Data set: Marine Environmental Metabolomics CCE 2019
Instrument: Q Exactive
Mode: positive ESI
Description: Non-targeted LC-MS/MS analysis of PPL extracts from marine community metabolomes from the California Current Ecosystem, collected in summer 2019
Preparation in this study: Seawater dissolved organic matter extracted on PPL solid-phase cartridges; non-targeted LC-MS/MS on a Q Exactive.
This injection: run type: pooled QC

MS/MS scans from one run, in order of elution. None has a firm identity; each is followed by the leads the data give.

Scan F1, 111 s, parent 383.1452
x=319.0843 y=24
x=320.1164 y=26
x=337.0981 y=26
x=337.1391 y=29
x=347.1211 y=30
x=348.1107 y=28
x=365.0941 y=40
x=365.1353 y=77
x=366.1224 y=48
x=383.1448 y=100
Mass differences fit H2O to 365.1353. Best ion formula, uncertain: C17H23N2O8+.

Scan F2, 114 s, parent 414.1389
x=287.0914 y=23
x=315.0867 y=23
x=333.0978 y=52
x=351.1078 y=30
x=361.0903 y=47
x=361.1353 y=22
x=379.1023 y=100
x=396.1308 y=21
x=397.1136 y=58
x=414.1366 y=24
Mass differences fit NH3 to 397.1136, H2O to 396.1308, H2O + NH3 to 379.1023. Ion formula C18H24NO10+; adduct and structure open.

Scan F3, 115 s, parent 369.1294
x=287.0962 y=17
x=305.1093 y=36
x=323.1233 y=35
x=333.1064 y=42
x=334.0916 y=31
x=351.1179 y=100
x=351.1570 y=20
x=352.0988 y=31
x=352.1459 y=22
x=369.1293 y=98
Ion formula C16H21N2O8+; adduct and structure open. A better scan would help confirm this.

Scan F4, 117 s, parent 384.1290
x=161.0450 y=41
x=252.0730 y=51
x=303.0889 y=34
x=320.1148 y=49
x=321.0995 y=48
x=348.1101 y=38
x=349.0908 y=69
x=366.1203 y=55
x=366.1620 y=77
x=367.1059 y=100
Mass differences fit H2O to 366.1203, 2 H2O to 348.1101, CH2O2 + H2O to 320.1148. Ion formula C17H22NO9+; adduct and structure open.

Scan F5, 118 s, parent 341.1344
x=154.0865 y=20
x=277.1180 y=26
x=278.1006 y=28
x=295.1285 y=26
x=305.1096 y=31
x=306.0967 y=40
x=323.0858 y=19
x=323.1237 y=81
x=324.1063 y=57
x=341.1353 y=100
Ion formula C15H21N2O7+; adduct and structure open.

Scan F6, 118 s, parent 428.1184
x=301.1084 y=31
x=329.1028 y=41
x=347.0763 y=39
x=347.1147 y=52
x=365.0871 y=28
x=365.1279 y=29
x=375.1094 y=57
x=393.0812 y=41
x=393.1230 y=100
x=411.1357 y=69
Formula: undetermined. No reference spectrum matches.

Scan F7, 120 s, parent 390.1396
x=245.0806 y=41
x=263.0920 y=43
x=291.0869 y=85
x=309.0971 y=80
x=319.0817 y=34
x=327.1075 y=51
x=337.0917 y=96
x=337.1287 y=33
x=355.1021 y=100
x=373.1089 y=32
C16H24NO10+; most likely C16H20O10 as [M+NH4]+. No structure assigned.

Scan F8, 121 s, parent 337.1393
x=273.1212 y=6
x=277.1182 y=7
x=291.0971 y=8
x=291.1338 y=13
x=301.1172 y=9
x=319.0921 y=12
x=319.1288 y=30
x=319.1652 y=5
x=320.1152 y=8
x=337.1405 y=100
Mass differences fit H2O to 319.1288, CH2O2 to 291.1338, C2H4O2 to 277.1182. Best ion formula, uncertain: C16H21N2O6+.
